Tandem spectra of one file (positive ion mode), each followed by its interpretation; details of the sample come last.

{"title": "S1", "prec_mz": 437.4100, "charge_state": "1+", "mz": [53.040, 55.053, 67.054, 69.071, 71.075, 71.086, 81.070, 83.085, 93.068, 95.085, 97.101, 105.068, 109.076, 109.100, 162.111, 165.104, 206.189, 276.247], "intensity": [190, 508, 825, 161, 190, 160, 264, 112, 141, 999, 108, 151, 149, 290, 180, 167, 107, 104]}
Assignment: Ion formula probably C27H53N2O2+. Retention 5.1 min.
Annotated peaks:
  m/z 67.054 C5H7+
  m/z 71.086 C5H11+
  m/z 81.070 C6H9+
  m/z 83.085 C6H11+
  m/z 95.085 C7H11+
  m/z 97.101 C7H13+
  m/z 109.076 C6H9N2+

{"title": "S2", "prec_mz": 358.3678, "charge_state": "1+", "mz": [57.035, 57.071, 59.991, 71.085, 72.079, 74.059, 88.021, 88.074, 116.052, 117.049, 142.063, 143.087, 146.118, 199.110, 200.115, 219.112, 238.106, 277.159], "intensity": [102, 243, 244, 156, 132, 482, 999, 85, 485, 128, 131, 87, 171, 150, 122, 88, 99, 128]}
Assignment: Ion formula probably C22H48NO2+. Much of the strong signal is not assigned to this ion. Retention 5.1 min.

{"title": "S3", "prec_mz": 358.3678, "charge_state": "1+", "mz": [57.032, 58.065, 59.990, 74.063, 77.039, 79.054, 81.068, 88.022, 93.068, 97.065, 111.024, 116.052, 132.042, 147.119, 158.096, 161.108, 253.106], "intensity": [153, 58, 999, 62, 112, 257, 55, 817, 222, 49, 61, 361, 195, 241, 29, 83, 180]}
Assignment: Ion formula probably C22H48NO2+. This scan alone may not settle the call. Much of the strong signal is not assigned to this ion. Retention 5.1 min.

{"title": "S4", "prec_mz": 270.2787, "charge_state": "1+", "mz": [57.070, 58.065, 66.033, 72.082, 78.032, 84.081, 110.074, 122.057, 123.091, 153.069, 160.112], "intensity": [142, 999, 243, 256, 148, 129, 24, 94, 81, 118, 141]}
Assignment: Ion formula probably C17H36NO+. Retention 5.1 min.
Annotated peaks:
  m/z 57.070 C4H9+
  m/z 58.065 C3H8N+
  m/z 84.081 C5H10N+

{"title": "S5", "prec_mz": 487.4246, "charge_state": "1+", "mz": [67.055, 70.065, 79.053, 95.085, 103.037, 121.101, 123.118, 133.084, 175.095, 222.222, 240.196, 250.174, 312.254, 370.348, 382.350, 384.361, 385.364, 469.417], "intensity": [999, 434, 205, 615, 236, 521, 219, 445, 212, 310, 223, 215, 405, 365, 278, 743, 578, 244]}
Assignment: By mass alone: 123.118 C9H15+, 121.101 C9H13+, 95.085 C7H11+, 79.053 C6H7+, 70.065 C4H8N+, 67.055 C5H7+. Retention 5.1 min.

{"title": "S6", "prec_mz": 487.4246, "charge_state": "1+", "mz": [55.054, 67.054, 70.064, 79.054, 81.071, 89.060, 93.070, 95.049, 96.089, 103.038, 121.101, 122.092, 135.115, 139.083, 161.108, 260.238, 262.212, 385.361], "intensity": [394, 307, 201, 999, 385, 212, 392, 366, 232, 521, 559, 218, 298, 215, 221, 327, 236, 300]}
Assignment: By mass alone: 121.101 C9H13+, 103.038 C4H7O3+, 93.070 C7H9+, 89.060 C4H9O2+, 79.054 C6H7+, 67.054 C5H7+, 55.054 C4H7+. Retention 5.1 min.

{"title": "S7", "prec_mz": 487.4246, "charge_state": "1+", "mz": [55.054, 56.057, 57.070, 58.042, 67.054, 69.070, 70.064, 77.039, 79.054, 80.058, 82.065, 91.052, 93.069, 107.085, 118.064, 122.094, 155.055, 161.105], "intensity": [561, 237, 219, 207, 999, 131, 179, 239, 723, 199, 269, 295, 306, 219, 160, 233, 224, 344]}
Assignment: By mass alone: 107.085 C8H11+, 82.065 C5H8N+, 79.054 C6H7+, 77.039 C6H5+, 70.064 C4H8N+, 69.070 C5H9+, 67.054 C5H7+, 57.070 C4H9+, 55.054 C4H7+. Ranked ion formulas (unconfirmed): C31H55N2O2+ (59% of fragment height). Retention 5.1 min.

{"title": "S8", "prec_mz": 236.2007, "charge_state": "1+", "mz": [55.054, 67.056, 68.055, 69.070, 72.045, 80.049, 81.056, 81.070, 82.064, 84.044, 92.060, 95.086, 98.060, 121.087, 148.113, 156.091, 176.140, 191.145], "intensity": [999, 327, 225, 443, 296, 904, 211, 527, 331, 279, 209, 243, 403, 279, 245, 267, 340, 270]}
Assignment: Ion formula probably C15H26NO+. Retention 5.2 min.
Annotated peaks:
  m/z 55.054 C4H7+
  m/z 69.070 C5H9+
  m/z 72.045 C3H6NO+
  m/z 80.049 C5H6N+
  m/z 81.070 C6H9+
  m/z 84.044 C4H6NO+
  m/z 95.086 C7H11+
  m/z 98.060 C5H8NO+

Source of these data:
Organism: Tunicata
Mass spectrometer: 6545 Q-TOF LC/MS
Preparation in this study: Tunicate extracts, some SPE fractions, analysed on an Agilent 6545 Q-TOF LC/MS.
Material: tunicate
Method: Agilent 6545 Q-TOF LC/MS
Project: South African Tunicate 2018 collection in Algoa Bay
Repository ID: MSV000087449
